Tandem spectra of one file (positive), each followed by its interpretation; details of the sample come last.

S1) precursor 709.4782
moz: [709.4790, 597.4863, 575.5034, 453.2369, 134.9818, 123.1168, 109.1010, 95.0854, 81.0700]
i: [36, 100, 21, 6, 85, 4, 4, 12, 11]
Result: Ion C38H71NaO8P+, likely [M+Na]+ of C38H71O8P; structure open. Elutes at 7.4 min.
Peaks:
709.4790: precursor
453.2369: C22H39NaO6P+
134.9818: CH5NaO4P+
123.1168: C9H15+
109.1010: C8H13+
95.0854: C7H11+
81.0700: C6H9+
Chance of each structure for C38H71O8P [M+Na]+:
CCCCCC=CCC=CCCCCCCCC(=O)OC(COC(=O)CCCCCCCCCCCCCCC)COP(=O)(O)OC 30%
CCCCCC=CCC=CCCCCCCCC(=O)OCC(COP(=O)(O)OC)OC(=O)CCCCCCCCCCCCCCC (in silico) 5%
CCCCCCC=CCC=CCCCCCCCC(=O)OC(COC(=O)CCCCCCCCCCCCCC)COP(=O)(O)OC 4%
CCCCCC=CCC=CCCCCCCCCCC(=O)OC(COC(=O)CCCCCCCCCCCCC)COP(=O)(O)OC 3%
other 58%

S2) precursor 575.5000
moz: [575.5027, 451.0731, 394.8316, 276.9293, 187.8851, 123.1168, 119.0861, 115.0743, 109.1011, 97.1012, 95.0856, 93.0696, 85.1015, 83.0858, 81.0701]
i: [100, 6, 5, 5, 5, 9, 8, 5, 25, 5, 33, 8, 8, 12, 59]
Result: Ion formula probably C37H67O4+. The call may need more than this one scan. Elutes at 7.4 min.
Peaks:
575.5027: precursor
123.1168: C9H15+
119.0861: C9H11+
109.1011: C8H13+
97.1012: C7H13+
95.0856: C7H11+
93.0696: C7H9+
85.1015: C6H13+
83.0858: C6H11+
81.0701: C6H9+

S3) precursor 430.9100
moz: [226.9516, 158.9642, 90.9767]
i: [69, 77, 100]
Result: Reads as inorganic or metal-containing ion. Elutes at 7.5 min.

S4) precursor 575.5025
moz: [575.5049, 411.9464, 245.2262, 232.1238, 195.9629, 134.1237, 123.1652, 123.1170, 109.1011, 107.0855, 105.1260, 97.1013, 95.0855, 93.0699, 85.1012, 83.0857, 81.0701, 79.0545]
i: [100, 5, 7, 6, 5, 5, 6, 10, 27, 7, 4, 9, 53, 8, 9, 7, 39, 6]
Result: Ranked ion formulas (unconfirmed): C37H67O4+ 0.81. Assuming C37H67O4+: fragment formulas: 245.2262 C18H29+, 123.1170 C9H15+, 109.1011 C8H13+, 107.0855 C8H11+, 97.1013 C7H13+, 95.0855 C7H11+, 93.0699 C7H9+, 85.1012 C6H13+, 83.0857 C6H11+, 81.0701 C6H9+, 79.0545 C6H7+. Elutes at 7.4 min.

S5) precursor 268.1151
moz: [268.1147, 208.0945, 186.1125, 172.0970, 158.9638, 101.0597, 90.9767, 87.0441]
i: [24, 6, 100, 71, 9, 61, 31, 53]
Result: Ion C11H19NNaO5+, likely [M+Na]+ of C11H19NO5; structure open. Another ion of the same compound would help confirm this. Elutes at 7.5 min.
Peaks:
268.1147: precursor
208.0945: C9H15NNaO3+ (C2H4O2 lost)
186.1125: C9H16NO3+ (C2H3NaO2 lost)
172.0970: C8H14NO3+ (C3H5NaO2 lost)
101.0597: C5H9O2+ (C6H10NNaO3 lost)
87.0441: C4H7O2+ (C7H12NNaO3 lost)

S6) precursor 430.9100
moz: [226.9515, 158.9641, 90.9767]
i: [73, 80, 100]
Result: Reads as inorganic or metal-containing ion. Elutes at 7.4 min.

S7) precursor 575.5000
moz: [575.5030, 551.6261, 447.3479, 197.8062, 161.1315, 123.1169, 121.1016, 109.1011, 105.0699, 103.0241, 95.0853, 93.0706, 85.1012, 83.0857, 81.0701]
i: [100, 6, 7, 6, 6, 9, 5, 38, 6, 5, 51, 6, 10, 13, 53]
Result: Ion formula probably C37H67O4+. Elutes at 7.6 min.
Peaks:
575.5030: precursor
447.3479: C28H47O4+ (C9H20 lost)
161.1315: C12H17+
123.1169: C9H15+
121.1016: C9H13+
109.1011: C8H13+
105.0699: C8H9+
95.0853: C7H11+
93.0706: C7H9+
85.1012: C6H13+
83.0857: C6H11+
81.0701: C6H9+

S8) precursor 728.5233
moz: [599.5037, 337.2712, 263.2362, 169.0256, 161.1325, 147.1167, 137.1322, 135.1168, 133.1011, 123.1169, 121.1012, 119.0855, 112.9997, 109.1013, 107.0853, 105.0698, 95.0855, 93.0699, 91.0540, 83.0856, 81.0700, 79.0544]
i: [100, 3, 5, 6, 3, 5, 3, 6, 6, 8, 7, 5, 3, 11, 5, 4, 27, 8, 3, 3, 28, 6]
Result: Likely CCCCCC=CCC=CCCCCCCCC(=O)OCC(COP(=O)(O)OC)OC(=O)CCCCCCCC=CCC=CCCCCC or a close isomer (C40H71O8P, [M+NH4]+). Elutes at 7.5 min.
Peaks:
599.5037: C39H67O4+ (CH8NO4P lost)
263.2362: C18H31O+
169.0256: C4H10O5P+
147.1167: C11H15+
135.1168: C10H15+
133.1011: C10H13+
123.1169: C9H15+
121.1012: C9H13+
119.0855: C9H11+
109.1013: C8H13+
107.0853: C8H11+
95.0855: C7H11+
93.0699: C7H9+
81.0700: C6H9+
79.0544: C6H7+
Chance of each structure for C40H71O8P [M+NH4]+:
CCCCCC=CCC=CCCCCCCCC(=O)OCC(COP(=O)(O)OC)OC(=O)CCCCCCCC=CCC=CCCCCC 74%
CCC=CCC=CCC=CCCCCCCCCCC(=O)OC(COC(=O)CCCCCCCC=CCCCCCC)COP(=O)(O)OC 3%
other 23%

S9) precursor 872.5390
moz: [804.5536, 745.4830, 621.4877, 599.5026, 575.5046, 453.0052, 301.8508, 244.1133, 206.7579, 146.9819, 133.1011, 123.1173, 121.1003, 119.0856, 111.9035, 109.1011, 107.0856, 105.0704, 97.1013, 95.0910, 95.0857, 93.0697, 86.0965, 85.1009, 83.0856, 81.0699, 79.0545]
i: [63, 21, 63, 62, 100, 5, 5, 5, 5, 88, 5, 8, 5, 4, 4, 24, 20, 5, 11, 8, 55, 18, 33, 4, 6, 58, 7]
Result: By mass alone: 133.1011 C10H13+, 123.1173 C9H15+, 109.1011 C8H13+, 107.0856 C8H11+, 105.0704 C8H9+, 97.1013 C7H13+, 95.0857 C7H11+, 93.0697 C7H9+, 86.0965 C5H12N+, 83.0856 C6H11+, 81.0699 C6H9+, 79.0545 C6H7+. Often a marker: 86.0965 (leucine or isoleucine immonium); isomers are possible. Elutes at 7.4 min.

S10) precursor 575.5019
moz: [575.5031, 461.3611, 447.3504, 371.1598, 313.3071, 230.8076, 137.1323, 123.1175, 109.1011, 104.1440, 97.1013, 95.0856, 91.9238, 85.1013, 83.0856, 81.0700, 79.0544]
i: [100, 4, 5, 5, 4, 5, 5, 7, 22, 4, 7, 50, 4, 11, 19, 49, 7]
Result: Ranked ion formulas (unconfirmed): C37H67O4+ 0.77; C35H68NaO4+ 0.10. The first would be C37H66O4 as [M+H]+. Assuming C37H67O4+: fragments: 461.3611 C29H49O4+, 137.1323 C10H17+, 123.1175 C9H15+, 109.1011 C8H13+, 97.1013 C7H13+, 95.0856 C7H11+, 85.1013 C6H13+, 83.0856 C6H11+, 81.0700 C6H9+, 79.0544 C6H7+. Elutes at 7.5 min.

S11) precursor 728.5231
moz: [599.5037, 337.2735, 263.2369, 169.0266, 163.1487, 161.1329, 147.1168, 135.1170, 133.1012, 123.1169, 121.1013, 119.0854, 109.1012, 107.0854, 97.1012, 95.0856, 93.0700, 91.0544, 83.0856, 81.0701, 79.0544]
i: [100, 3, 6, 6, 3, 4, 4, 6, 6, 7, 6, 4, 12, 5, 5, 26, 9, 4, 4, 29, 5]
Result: Likely CCCCCC=CCC=CCCCCCCCC(=O)OCC(COP(=O)(O)OC)OC(=O)CCCCCCCC=CCC=CCCCCC or a close isomer (C40H71O8P, [M+NH4]+). Elutes at 7.4 min.
Peaks:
599.5037: C39H67O4+ (CH8NO4P lost)
263.2369: C18H31O+
169.0266: C4H10O5P+
147.1168: C11H15+
135.1170: C10H15+
133.1012: C10H13+
123.1169: C9H15+
121.1013: C9H13+
109.1012: C8H13+
107.0854: C8H11+
97.1012: C7H13+
95.0856: C7H11+
93.0700: C7H9+
81.0701: C6H9+
79.0544: C6H7+
Chance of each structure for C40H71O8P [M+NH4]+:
CCCCCC=CCC=CCCCCCCCC(=O)OCC(COP(=O)(O)OC)OC(=O)CCCCCCCC=CCC=CCCCCC 74%
CCC=CCC=CCC=CCCCCCCCCCC(=O)OC(COC(=O)CCCCCCCC=CCCCCCC)COP(=O)(O)OC 3%
other 23%

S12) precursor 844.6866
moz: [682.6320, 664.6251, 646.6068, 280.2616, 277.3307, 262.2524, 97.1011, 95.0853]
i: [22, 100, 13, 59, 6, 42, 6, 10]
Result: Ion C48H94NO10+, likely [M+H]+ of C48H93NO10; structure open. This scan alone may not settle the call. Elutes at 7.4 min.
Peaks:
682.6320: C42H84NO5+ (C6H10O5 lost)
664.6251: C42H82NO4+ (C6H12O6 lost)
646.6068: C46H78O+•
262.2524: C18H32N+
97.1011: C7H13+
95.0853: C7H11+

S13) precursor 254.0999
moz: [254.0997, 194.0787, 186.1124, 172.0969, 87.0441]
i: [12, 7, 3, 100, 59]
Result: Tentatively 2-[acetyl(2-acetyloxyethyl)amino]ethyl acetate, CC(=O)OCCN(CCOC(C)=O)C(C)=O (C10H17NO5, [M+Na]+). Elutes at 7.4 min.
Peaks:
254.0997: precursor
194.0787: C8H13NNaO3+ (C2H4O2 lost)
172.0969: C8H14NO3+ (C2H3NaO2 lost)
87.0441: C4H7O2+ (C6H10NNaO3 lost)
Chance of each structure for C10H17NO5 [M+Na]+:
2-[acetyl(2-acetyloxyethyl)amino]ethyl acetate, CC(=O)OCCN(CCOC(C)=O)C(C)=O 65%
other 35%

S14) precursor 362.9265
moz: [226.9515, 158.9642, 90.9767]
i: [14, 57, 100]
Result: Probably not a sample metabolite as such: salt cluster ion, C5H5O10Na6+. Elutes at 7.5 min.

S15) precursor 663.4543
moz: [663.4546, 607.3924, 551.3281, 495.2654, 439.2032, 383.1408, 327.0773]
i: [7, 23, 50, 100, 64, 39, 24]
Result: Likely Tris(2,4-di-tert-butylphenyl)phosphate, CC(C)(C)c1ccc(OP(=O)(Oc2ccc(C(C)(C)C)cc2C(C)(C)C)Oc2ccc(C(C)(C)C)cc2C(C)(C)C)c(C(C)(C)C)c1 or a close isomer (C42H63O4P, [M+H]+). Class: Organic phosphoric acids and derivatives. Elutes at 7.5 min.
Peaks:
663.4546: precursor
607.3924: C38H56O4P+ (C4H8 lost)
551.3281: C34H48O4P+ (C8H16 lost)
495.2654: C30H40O4P+ (C12H24 lost)
439.2032: C26H32O4P+
383.1408: C22H24O4P+
327.0773: C18H16O4P+
Chance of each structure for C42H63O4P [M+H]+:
Tris(2,4-di-tert-butylphenyl)phosphate, CC(C)(C)c1ccc(OP(=O)(Oc2ccc(C(C)(C)C)cc2C(C)(C)C)Oc2ccc(C(C)(C)C)cc2C(C)(C)C)c(C(C)(C)C)c1 39%
tris(3,5-ditert-butylphenyl) phosphate, CC(C)(C)c1cc(OP(=O)(Oc2cc(C(C)(C)C)cc(C(C)(C)C)c2)Oc2cc(C(C)(C)C)cc(C(C)(C)C)c2)cc(C(C)(C)C)c1 4%
other 57%

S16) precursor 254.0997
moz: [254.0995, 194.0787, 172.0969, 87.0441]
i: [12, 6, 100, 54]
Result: Tentatively 2-[acetyl(2-acetyloxyethyl)amino]ethyl acetate, CC(=O)OCCN(CCOC(C)=O)C(C)=O (C10H17NO5, [M+Na]+). Elutes at 7.5 min.
Peaks:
254.0995: precursor
194.0787: C8H13NNaO3+ (C2H4O2 lost)
172.0969: C8H14NO3+ (C2H3NaO2 lost)
87.0441: C4H7O2+ (C6H10NNaO3 lost)
Chance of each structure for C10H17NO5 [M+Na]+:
2-[acetyl(2-acetyloxyethyl)amino]ethyl acetate, CC(=O)OCCN(CCOC(C)=O)C(C)=O 65%
other 35%

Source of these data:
Sample origin: Zea mays
MS platform: Q-Exactive
Study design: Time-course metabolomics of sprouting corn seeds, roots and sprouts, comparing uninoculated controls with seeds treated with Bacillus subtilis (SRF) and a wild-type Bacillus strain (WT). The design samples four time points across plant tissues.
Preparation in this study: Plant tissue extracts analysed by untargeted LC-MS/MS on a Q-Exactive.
Sample metadata: material: root; treatment: uninoculated control; time: time point T3
Title: Corn Time Laps II
